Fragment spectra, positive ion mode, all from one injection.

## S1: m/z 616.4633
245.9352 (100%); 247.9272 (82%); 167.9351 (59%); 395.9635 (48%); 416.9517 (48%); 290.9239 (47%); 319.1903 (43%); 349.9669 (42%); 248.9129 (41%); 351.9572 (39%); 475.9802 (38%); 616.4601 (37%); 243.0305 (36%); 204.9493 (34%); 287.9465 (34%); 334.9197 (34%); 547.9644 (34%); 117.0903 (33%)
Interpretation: Tentative composition C30H66NO11+. A better scan would help confirm this. Much of the strong signal is not assigned to this ion. Elutes at 299 s.

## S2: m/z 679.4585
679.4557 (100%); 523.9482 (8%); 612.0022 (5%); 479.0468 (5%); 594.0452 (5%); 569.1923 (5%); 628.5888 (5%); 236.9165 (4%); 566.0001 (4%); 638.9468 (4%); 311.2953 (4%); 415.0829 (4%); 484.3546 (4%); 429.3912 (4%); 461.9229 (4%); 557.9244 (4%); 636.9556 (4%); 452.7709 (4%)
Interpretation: Tentative composition C33H68NaO12+. Another ion of the same compound would help confirm this. Elutes at 316 s.

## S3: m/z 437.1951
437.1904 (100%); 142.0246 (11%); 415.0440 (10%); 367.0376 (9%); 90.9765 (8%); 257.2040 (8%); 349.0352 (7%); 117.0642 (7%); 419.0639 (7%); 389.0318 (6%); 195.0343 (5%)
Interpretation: Tentative composition C24H30NaO6+. A better scan would help confirm this. Elutes at 310 s.

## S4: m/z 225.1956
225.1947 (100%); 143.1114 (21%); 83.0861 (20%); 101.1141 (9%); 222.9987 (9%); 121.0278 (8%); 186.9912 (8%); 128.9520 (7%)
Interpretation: Tentative composition C13H25N2O+. Elutes at 271 s.

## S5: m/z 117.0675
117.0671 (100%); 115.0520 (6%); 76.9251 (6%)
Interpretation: Tentative composition C7H10Na+. A better scan would help confirm this. Elutes at 218 s.

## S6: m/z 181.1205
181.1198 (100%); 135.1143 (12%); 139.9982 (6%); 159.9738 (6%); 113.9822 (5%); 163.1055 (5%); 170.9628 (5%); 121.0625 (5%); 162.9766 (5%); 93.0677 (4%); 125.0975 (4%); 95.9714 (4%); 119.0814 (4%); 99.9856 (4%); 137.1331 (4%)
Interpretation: Tentative composition C9H18NaO2+. A better scan would help confirm this. Elutes at 248 s.

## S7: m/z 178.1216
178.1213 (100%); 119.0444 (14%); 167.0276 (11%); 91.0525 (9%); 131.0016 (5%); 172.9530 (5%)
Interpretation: Tentative composition C11H16NO+. Elutes at 322 s.

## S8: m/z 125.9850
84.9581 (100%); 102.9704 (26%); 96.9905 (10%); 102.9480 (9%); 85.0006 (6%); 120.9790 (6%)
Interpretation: Likely calcium adduct ion: CaC3H4NO2+. Estimated probability 0.65. Elutes at 116 s.

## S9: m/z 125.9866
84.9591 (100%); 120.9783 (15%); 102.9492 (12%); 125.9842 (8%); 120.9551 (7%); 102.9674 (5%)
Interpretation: Likely inorganic or metal-containing ion. Estimated probability 0.80. Elutes at 207 s.

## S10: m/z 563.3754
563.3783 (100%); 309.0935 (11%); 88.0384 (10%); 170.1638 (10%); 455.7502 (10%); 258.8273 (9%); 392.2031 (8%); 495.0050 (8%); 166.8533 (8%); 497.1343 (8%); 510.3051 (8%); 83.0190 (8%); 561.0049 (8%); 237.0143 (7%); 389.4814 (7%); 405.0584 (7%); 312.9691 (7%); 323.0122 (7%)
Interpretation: The ion is C27H56NaO10+. Another ion of the same compound would help confirm this. Elutes at 279 s.

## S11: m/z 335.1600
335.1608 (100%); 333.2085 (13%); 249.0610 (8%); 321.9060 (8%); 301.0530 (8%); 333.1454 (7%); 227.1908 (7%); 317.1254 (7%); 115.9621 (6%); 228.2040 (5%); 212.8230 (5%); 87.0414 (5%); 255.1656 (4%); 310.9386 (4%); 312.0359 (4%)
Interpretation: Tentative composition C20H24NaO3+. Another ion of the same compound would help confirm this. Elutes at 312 s.

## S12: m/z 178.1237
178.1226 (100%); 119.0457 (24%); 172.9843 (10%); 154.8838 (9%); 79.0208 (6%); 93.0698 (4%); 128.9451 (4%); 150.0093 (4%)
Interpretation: The ion is C11H16NO+. A better scan would help confirm this. Elutes at 135 s.

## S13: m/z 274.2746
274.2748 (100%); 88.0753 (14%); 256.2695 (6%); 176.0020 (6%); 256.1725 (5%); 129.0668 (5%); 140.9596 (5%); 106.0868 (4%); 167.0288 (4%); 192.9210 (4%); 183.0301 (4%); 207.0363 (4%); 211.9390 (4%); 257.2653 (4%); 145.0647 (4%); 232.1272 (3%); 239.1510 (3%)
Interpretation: Tentative composition C16H36NO2+. Elutes at 290 s.

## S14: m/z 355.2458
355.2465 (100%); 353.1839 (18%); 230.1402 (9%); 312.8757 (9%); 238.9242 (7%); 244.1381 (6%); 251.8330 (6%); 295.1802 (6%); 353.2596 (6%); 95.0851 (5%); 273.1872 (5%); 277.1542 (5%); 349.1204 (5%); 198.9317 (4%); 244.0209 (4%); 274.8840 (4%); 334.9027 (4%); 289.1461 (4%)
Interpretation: Tentative composition C18H36NaO5+. Another ion of the same compound would help confirm this. Elutes at 284 s.

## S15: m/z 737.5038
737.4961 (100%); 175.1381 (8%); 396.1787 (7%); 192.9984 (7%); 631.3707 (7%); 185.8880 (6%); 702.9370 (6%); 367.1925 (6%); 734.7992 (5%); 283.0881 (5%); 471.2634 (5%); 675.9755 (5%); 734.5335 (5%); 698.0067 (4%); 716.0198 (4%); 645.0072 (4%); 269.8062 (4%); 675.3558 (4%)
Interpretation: The ion is C36H74NaO13+. Another ion of the same compound would help confirm this. Elutes at 332 s.

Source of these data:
Acquired on: maXis
Study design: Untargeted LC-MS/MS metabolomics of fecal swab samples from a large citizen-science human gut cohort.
Sample metadata: run type: blank
Dataset: AmericanGut3K dataset
